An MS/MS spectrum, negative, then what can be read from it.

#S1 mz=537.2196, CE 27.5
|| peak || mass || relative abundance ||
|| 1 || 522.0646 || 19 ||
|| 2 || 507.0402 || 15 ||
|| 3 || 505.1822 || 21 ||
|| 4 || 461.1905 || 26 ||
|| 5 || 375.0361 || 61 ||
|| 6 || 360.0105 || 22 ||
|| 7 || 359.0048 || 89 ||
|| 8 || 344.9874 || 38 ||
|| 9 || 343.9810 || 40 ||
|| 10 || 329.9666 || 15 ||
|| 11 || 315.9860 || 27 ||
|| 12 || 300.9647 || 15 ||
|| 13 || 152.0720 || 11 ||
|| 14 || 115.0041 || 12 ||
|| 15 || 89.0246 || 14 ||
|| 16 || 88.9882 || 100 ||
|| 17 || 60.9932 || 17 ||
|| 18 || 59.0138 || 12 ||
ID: Best ion formula, uncertain: C23H37O14-. Some main peaks are unassigned, so the spectrum may be mixed.

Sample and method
Source given for the study: Persicaria chinensis
Acquired on: Q Exactive
Title: Reference metabolome of Persicaria chinensis, several tissues, redundant spectra removed
